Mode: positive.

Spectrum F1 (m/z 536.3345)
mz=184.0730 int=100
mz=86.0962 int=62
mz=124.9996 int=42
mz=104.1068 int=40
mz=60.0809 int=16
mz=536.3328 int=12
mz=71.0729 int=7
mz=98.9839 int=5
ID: C26H51NO8P+; most likely C26H50NO8P as [M+H]+. No structure assigned. Likely class: Glycerophospholipids. Confidence 0.98. Energy setting: 27.5.
Peaks:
  60.0809 = C3H10N+
  86.0962 = C5H12N+
  98.9839 = H4O4P+
  104.1068 = C5H14NO+
  124.9996 = C2H6O4P+
  184.0730 = C5H15NO4P+
  536.3328 = C26H51NO8P+ precursor

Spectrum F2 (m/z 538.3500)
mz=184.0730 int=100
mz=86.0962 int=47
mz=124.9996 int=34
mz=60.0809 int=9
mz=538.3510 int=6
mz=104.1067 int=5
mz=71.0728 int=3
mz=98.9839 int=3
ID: C26H53NO8P+; most likely C26H52NO8P as [M+H]+. No structure assigned. Confidence 0.75. Energy setting: 27.5.
Peaks:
  60.0809 = C3H10N+
  86.0962 = C5H12N+
  104.1067 = C5H14NO+
  124.9996 = C2H6O4P+
  184.0730 = C5H15NO4P+
  538.3510 = C26H53NO8P+ precursor

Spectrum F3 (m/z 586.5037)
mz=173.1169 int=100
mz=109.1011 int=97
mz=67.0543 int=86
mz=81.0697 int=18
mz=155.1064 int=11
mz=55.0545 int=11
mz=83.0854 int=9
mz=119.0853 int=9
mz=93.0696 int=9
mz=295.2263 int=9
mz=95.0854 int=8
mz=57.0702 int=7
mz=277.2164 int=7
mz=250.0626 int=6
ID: Best ion formula, uncertain: C34H68NO6+. The call may need more than this one scan. Confidence 0.67. Energy setting: 27.5.
Peaks:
  55.0545 = C4H7+
  57.0702 = C4H9+
  67.0543 = C5H7+
  81.0697 = C6H9+
  83.0854 = C6H11+
  93.0696 = C7H9+
  95.0854 = C7H11+
  109.1011 = C8H13+
  119.0853 = C9H11+
  155.1064 = C9H15O2+
  173.1169 = C9H17O3+
  277.2164 = C18H29O2+
  295.2263 = C18H31O3+

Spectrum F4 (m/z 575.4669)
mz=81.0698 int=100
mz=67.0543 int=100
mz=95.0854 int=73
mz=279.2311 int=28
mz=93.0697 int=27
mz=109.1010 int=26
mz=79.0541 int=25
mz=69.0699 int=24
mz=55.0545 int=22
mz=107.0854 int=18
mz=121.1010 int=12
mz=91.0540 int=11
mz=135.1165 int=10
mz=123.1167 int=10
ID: Best ion formula, uncertain: C36H63O5+. Likely class: Glycerolipids. Confidence 0.86. Energy setting: 27.5.
Peaks:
  55.0545 = C4H7+
  67.0543 = C5H7+
  69.0699 = C5H9+
  79.0541 = C6H7+
  81.0698 = C6H9+
  91.0540 = C7H7+
  93.0697 = C7H9+
  95.0854 = C7H11+
  107.0854 = C8H11+
  109.1010 = C8H13+
  121.1010 = C9H13+
  123.1167 = C9H15+
  135.1165 = C10H15+
  279.2311 = C18H31O2+

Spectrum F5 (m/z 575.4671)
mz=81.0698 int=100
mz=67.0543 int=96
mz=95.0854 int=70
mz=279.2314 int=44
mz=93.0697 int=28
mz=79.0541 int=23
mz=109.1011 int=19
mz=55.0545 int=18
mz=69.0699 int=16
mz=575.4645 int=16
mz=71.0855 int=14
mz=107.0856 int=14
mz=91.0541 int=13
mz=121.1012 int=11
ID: Best ion formula, uncertain: C36H63O5+. Confidence 0.86. Energy setting: 27.5.
Peaks:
  55.0545 = C4H7+
  67.0543 = C5H7+
  69.0699 = C5H9+
  71.0855 = C5H11+
  79.0541 = C6H7+
  81.0698 = C6H9+
  91.0541 = C7H7+
  93.0697 = C7H9+
  95.0854 = C7H11+
  107.0856 = C8H11+
  109.1011 = C8H13+
  121.1012 = C9H13+
  279.2314 = C18H31O2+
  575.4645 = C36H63O5+ precursor

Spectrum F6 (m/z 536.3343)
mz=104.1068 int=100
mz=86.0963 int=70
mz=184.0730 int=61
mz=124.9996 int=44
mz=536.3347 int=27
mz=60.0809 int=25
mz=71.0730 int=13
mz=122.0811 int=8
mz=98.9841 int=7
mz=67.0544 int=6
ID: C26H51NO8P+; most likely C26H50NO8P as [M+H]+. No structure assigned. Likely class: Glycerophospholipids. Confidence 0.95. Energy setting: 27.5.
Peaks:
  60.0809 = C3H10N+
  67.0544 = C5H7+
  86.0963 = C5H12N+
  98.9841 = H4O4P+
  104.1068 = C5H14NO+
  122.0811 = C4H12NO3+
  124.9996 = C2H6O4P+
  184.0730 = C5H15NO4P+
  536.3347 = C26H51NO8P+ precursor

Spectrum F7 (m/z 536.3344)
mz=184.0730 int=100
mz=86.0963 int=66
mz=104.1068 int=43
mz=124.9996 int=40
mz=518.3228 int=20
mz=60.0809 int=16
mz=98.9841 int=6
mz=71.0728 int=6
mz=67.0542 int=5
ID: Tentatively the lipid LPC 18:2;O (C26H50NO8P, [M+H]+). Confidence 0.93. Energy setting: 27.5.
Peaks:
  60.0809 = C3H10N+
  67.0542 = C5H7+
  86.0963 = C5H12N+
  98.9841 = H4O4P+
  104.1068 = C5H14NO+
  124.9996 = C2H6O4P+
  184.0730 = C5H15NO4P+
  518.3228 = C26H49NO7P+ loss of H2O

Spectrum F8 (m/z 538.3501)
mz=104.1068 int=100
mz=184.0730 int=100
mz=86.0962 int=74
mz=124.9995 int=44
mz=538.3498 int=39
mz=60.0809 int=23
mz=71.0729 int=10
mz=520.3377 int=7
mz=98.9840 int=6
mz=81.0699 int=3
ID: Likely the lipid LPC 18:1;O (C26H52NO8P, [M+H]+). Confidence 0.90. Energy setting: 27.5.
Peaks:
  60.0809 = C3H10N+
  86.0962 = C5H12N+
  98.9840 = H4O4P+
  104.1068 = C5H14NO+
  124.9995 = C2H6O4P+
  184.0730 = C5H15NO4P+
  520.3377 = C26H51NO7P+ loss of H2O
  538.3498 = C26H53NO8P+ precursor

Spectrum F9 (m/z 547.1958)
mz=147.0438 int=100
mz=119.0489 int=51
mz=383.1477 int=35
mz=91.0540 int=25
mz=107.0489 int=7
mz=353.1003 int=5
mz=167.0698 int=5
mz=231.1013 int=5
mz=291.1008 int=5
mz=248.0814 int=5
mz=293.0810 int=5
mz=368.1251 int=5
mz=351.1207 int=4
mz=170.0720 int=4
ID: C31H31O9+; most likely C31H30O9 as [M+H]+. No structure assigned. Confidence 0.72. Energy setting: 27.5.
Peaks:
  91.0540 = C7H7+
  107.0489 = C7H7O+
  119.0489 = C8H7O+
  147.0438 = C9H7O2+
  167.0698 = C9H11O3+
  231.1013 = C14H15O3+
  291.1008 = C19H15O3+
  293.0810 = C18H13O4+
  353.1003 = C20H17O6+
  383.1477 = C22H23O6+

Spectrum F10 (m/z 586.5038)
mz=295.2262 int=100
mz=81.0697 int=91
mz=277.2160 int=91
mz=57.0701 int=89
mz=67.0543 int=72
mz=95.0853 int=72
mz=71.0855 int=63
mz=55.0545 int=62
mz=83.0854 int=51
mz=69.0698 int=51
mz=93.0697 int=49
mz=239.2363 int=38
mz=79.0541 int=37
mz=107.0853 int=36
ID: Best ion formula, uncertain: C34H68NO6+. The call may need more than this one scan. Confidence 0.62. Energy setting: 27.5.
Peaks:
  55.0545 = C4H7+
  57.0701 = C4H9+
  67.0543 = C5H7+
  69.0698 = C5H9+
  71.0855 = C5H11+
  79.0541 = C6H7+
  81.0697 = C6H9+
  83.0854 = C6H11+
  93.0697 = C7H9+
  95.0853 = C7H11+
  107.0853 = C8H11+
  239.2363 = C16H31O+
  277.2160 = C18H29O2+
  295.2262 = C18H31O3+

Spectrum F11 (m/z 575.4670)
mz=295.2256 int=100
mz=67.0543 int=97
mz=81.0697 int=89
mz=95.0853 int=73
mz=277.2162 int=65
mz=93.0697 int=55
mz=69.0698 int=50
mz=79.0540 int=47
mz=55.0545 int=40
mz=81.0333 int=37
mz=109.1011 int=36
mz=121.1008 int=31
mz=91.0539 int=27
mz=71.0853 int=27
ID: Best ion formula, uncertain: C36H63O5+. Likely class: Glycerolipids. Confidence 0.86. Energy setting: 27.5.
Peaks:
  55.0545 = C4H7+
  67.0543 = C5H7+
  69.0698 = C5H9+
  71.0853 = C5H11+
  79.0540 = C6H7+
  81.0333 = C5H5O+
  81.0697 = C6H9+
  91.0539 = C7H7+
  93.0697 = C7H9+
  95.0853 = C7H11+
  109.1011 = C8H13+
  121.1008 = C9H13+
  277.2162 = C18H29O2+
  295.2256 = C18H31O3+

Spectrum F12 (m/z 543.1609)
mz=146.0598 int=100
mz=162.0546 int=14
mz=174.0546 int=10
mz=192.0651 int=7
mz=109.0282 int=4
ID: Candidate ion formulas, none certain: C26H27N2O11+, score 0.42. Energy setting: 27.5.

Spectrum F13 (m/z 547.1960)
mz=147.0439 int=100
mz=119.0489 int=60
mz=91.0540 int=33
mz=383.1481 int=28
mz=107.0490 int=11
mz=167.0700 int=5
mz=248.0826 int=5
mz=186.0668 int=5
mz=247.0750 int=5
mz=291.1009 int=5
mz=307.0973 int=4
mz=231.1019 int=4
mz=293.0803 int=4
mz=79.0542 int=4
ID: C31H31O9+; most likely C31H30O9 as [M+H]+. No structure assigned. Confidence 0.71. Energy setting: 27.5.
Peaks:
  91.0540 = C7H7+
  107.0490 = C7H7O+
  119.0489 = C8H7O+
  147.0439 = C9H7O2+
  167.0700 = C9H11O3+
  247.0750 = C17H11O2+
  291.1009 = C19H15O3+
  383.1481 = C22H23O6+

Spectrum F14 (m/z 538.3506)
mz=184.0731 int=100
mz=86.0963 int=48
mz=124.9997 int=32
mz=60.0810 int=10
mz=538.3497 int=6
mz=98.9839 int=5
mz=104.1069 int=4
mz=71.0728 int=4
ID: C26H53NO8P+; most likely C26H52NO8P as [M+H]+. No structure assigned. Likely class: Glycerophospholipids. Confidence 0.75. Energy setting: 27.5.
Peaks:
  60.0810 = C3H10N+
  86.0963 = C5H12N+
  98.9839 = H4O4P+
  124.9997 = C2H6O4P+
  184.0731 = C5H15NO4P+
  538.3497 = C26H53NO8P+ precursor

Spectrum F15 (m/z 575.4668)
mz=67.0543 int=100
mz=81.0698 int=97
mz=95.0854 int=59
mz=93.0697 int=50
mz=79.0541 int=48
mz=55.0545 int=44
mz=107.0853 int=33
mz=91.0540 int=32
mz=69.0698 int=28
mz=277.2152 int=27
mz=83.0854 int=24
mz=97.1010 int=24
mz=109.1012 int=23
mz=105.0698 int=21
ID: Best ion formula, uncertain: C36H63O5+. Likely class: Glycerolipids. Confidence 0.86. Energy setting: 27.5.
Peaks:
  55.0545 = C4H7+
  67.0543 = C5H7+
  69.0698 = C5H9+
  79.0541 = C6H7+
  81.0698 = C6H9+
  83.0854 = C6H11+
  91.0540 = C7H7+
  93.0697 = C7H9+
  95.0854 = C7H11+
  97.1010 = C7H13+
  105.0698 = C8H9+
  107.0853 = C8H11+
  109.1012 = C8H13+
  277.2152 = C18H29O2+

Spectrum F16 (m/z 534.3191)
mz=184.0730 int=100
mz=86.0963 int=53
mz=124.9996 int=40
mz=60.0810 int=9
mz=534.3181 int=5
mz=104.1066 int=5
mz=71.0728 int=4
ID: Likely the lipid PC 18:2 (C26H48NO8P, [M+H]+). Confidence 0.72. Energy setting: 27.5.
Peaks:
  60.0810 = C3H10N+
  86.0963 = C5H12N+
  104.1066 = C5H14NO+
  124.9996 = C2H6O4P+
  184.0730 = C5H15NO4P+
  534.3181 = C26H49NO8P+ precursor

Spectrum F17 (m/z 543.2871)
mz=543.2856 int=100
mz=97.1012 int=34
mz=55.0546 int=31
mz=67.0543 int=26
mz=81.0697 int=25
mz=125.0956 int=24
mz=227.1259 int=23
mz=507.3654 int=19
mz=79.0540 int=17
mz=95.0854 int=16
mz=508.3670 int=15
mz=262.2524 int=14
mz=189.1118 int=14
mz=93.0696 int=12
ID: By mass alone: 125.0956 C8H13O+, 97.1012 C7H13+, 95.0854 C7H11+, 93.0696 C7H9+, 81.0697 C6H9+, 79.0540 C6H7+, 67.0543 C5H7+, 55.0546 C4H7+. Energy setting: 27.5.

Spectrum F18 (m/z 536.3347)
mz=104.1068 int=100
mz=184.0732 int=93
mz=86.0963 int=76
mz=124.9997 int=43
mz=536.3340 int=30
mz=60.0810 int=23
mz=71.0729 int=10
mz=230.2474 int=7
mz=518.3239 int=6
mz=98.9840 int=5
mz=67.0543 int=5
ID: C26H51NO8P+; most likely C26H50NO8P as [M+H]+. No structure assigned. Likely class: Glycerophospholipids. Confidence 0.97. Energy setting: 27.5.
Peaks:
  60.0810 = C3H10N+
  67.0543 = C5H7+
  86.0963 = C5H12N+
  98.9840 = H4O4P+
  104.1068 = C5H14NO+
  124.9997 = C2H6O4P+
  184.0732 = C5H15NO4P+
  230.2474 = C14H32NO+
  518.3239 = C26H49NO7P+ loss of H2O
  536.3340 = C26H51NO8P+ precursor

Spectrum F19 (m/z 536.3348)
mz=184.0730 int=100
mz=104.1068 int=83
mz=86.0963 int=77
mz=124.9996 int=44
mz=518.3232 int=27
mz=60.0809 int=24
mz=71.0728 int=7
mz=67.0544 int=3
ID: Tentatively the lipid LPC 18:2;O (C26H50NO8P, [M+H]+). Confidence 0.94. Energy setting: 27.5.
Peaks:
  60.0809 = C3H10N+
  86.0963 = C5H12N+
  104.1068 = C5H14NO+
  124.9996 = C2H6O4P+
  184.0730 = C5H15NO4P+
  518.3232 = C26H49NO7P+ loss of H2O

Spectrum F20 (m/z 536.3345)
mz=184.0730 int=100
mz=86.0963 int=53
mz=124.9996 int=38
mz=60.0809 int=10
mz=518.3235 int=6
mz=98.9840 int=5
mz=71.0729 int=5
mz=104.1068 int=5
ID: C26H51NO8P+; most likely C26H50NO8P as [M+H]+. No structure assigned. Likely class: Glycerophospholipids. Confidence 0.98. Energy setting: 27.5.
Peaks:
  60.0809 = C3H10N+
  86.0963 = C5H12N+
  98.9840 = H4O4P+
  104.1068 = C5H14NO+
  124.9996 = C2H6O4P+
  184.0730 = C5H15NO4P+
  518.3235 = C26H49NO7P+ loss of H2O

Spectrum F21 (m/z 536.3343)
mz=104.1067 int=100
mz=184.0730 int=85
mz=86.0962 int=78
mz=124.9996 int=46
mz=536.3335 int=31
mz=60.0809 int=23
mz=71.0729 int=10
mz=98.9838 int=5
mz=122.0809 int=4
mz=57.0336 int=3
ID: Tentatively the lipid LPC 18:2;O (C26H50NO8P, [M+H]+). Confidence 0.93. Energy setting: 27.5.
Peaks:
  60.0809 = C3H10N+
  86.0962 = C5H12N+
  98.9838 = H4O4P+
  104.1067 = C5H14NO+
  124.9996 = C2H6O4P+
  184.0730 = C5H15NO4P+
  536.3335 = C26H51NO8P+ precursor

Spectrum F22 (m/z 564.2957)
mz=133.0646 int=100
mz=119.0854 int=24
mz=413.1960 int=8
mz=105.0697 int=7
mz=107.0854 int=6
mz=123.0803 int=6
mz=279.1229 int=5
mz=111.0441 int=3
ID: Best ion formula, uncertain: C33H42NO7+. Confidence 0.52. Energy setting: 27.5.
Peaks:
  105.0697 = C8H9+
  107.0854 = C8H11+
  119.0854 = C9H11+
  123.0803 = C8H11O+
  133.0646 = C9H9O+
  279.1229 = C15H19O5+
  413.1960 = C24H29O6+

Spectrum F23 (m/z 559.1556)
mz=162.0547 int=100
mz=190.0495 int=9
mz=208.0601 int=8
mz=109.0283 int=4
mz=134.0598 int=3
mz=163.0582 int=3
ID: Candidate ion formulas, none certain: C26H27N2O12+, score 0.45. Energy setting: 27.5.

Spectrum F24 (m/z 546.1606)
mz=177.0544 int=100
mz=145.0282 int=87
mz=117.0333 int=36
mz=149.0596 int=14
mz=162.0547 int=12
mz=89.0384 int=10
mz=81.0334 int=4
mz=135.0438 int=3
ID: Best ion formula, uncertain: C26H28NO12+. Confidence 0.74. Energy setting: 27.5.
Peaks:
  89.0384 = C7H5+
  117.0333 = C8H5O+
  145.0282 = C9H5O2+
  149.0596 = C9H9O2+
  162.0547 = C9H8NO2+
  177.0544 = C10H9O3+

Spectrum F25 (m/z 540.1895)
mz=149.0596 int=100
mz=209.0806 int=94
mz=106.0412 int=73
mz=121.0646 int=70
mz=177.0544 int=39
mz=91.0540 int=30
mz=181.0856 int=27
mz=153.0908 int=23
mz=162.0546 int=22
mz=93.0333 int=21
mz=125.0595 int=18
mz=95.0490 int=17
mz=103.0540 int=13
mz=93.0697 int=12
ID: By mass alone: 125.0595 C7H9O2+, 121.0646 C8H9O+, 103.0540 C8H7+, 95.0490 C6H7O+, 93.0697 C7H9+, 93.0333 C6H5O+, 91.0540 C7H7+. Often a marker: 91.0540 (benzyl or tropylium); isomers are possible. Energy setting: 27.5.

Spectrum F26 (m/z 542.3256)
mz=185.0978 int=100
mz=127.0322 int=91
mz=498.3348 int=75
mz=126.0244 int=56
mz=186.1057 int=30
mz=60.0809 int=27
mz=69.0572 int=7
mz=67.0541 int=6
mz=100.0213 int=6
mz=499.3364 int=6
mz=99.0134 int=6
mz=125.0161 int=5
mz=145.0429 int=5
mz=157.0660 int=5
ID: Losses from the precursor: CO2 to 498.3348. By mass alone: 67.0541 C5H7+, 60.0809 C3H10N+. Energy setting: 27.5.

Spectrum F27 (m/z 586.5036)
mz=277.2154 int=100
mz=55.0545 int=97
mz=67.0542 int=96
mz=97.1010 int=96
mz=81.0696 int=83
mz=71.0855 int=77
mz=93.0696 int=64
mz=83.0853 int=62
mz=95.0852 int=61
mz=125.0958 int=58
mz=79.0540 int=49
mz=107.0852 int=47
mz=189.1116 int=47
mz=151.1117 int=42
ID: Best ion formula, uncertain: C34H68NO6+. The call may need more than this one scan. Confidence 0.63. Energy setting: 27.5.
Peaks:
  55.0545 = C4H7+
  67.0542 = C5H7+
  71.0855 = C5H11+
  79.0540 = C6H7+
  81.0696 = C6H9+
  83.0853 = C6H11+
  93.0696 = C7H9+
  95.0852 = C7H11+
  97.1010 = C7H13+
  107.0852 = C8H11+
  125.0958 = C8H13O+
  151.1117 = C10H15O+
  189.1116 = C9H17O4+
  277.2154 = C18H29O2+

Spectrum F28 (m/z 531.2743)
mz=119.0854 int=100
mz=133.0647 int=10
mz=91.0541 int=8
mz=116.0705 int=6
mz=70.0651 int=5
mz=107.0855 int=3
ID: Candidate ion formulas, none certain: C25H43N2O8S+, score 0.15. By mass alone: 119.0854 C9H11+, 116.0705 C5H10NO2+, 91.0541 C7H7+, 70.0651 C4H8N+. Energy setting: 27.5.

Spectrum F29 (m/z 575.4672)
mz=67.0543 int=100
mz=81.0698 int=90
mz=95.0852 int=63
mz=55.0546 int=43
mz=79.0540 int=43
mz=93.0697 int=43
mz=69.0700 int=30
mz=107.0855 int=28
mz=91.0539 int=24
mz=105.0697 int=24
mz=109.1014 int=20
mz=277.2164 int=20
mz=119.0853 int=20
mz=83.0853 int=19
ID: Best ion formula, uncertain: C36H63O5+. Likely class: Glycerolipids. Confidence 0.86. Energy setting: 27.5.
Peaks:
  55.0546 = C4H7+
  67.0543 = C5H7+
  69.0700 = C5H9+
  79.0540 = C6H7+
  81.0698 = C6H9+
  83.0853 = C6H11+
  91.0539 = C7H7+
  93.0697 = C7H9+
  95.0852 = C7H11+
  105.0697 = C8H9+
  107.0855 = C8H11+
  109.1014 = C8H13+
  119.0853 = C9H11+
  277.2164 = C18H29O2+

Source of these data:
Source given for the study: Zea mays
Mass spectrometer: Q Exactive
Data set: Reference metabolome of Zea mays, several tissues, redundant spectra removed
